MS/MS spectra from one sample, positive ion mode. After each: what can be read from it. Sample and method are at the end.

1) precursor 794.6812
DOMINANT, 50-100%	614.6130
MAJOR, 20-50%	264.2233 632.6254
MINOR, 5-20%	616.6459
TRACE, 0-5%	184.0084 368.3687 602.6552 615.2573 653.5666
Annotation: Tentative composition C48H92NO7+. This scan alone may not settle the call. RT = 3488 s

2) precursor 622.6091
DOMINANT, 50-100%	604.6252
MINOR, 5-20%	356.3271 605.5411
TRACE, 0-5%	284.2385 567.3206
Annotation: Ion formula C40H80NO3+; adduct and structure open. This scan alone may not settle the call. Much of the strong signal is not assigned to this ion. RT = 3490 s

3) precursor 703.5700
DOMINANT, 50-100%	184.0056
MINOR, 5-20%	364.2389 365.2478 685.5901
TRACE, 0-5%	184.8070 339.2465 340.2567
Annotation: Candidate ion formulas, none certain: C39H80N2O6P+ (75% of fragment height). RT = 3492 s

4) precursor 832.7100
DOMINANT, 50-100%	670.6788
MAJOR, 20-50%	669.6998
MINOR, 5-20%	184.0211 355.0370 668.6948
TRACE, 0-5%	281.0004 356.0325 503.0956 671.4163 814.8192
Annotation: Probably HexCer 42:0;O3, C48H95NO9, as [M+H]+. What was isolated is the M+2 isotope of that ion. Confidence 0.78. RT = 3497 s

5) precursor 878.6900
DOMINANT, 50-100%	183.9987 [C3H7NO6P+] 737.6717
MINOR, 5-20%	878.6820
TRACE, 0-5%	579.6605 592.5056 605.7164 695.6436 738.5917 747.6962 761.6287 819.7186
Annotation: Tentative composition C52H97NO7P+. RT = 3500 s

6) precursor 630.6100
DOMINANT, 50-100%	262.2511 [C18H32N+] 264.2668 [C18H34N+]
MINOR, 5-20%	250.2511 [C17H32N+] 252.2670 [C17H34N+] 280.2615 [C18H34NO+] 282.2772 [C18H36NO+] 630.6128 [precursor]
TRACE, 0-5%	95.0850 109.1004 121.1003 368.3858 612.6041 [C42H78NO+ (loss of H2O)]
Annotation: Tentatively the lipid Cer 42:2;O2 (C42H81NO3, [M+H-H2O]+). Confidence 0.65. RT = 3502 s

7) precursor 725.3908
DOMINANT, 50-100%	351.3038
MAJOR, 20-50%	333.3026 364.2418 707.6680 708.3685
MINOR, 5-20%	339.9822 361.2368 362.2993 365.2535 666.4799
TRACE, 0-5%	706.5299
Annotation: Neutral losses: NH3 to 708.3685. RT = 3506 s

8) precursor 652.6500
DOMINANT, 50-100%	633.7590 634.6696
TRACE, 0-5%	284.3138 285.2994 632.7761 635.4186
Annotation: Tentative composition C42H84NO3+. What was isolated is the M+2 isotope of that ion. RT = 3514 s

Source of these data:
Source: Homo sapiens
Instrument: LTQ Orbitrap Velos
Preparation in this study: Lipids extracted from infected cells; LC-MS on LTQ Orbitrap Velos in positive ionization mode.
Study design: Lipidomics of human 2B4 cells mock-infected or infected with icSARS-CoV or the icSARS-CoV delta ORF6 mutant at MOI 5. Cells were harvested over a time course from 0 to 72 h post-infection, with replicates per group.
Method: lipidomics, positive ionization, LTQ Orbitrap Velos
Strain: 2B4
Dose: MOI 5
Material: cells
Time: 60 h post-infection
Treatment: icSARS-CoV infection
Data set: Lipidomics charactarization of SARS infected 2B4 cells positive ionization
Keywords: proteomics
Accession: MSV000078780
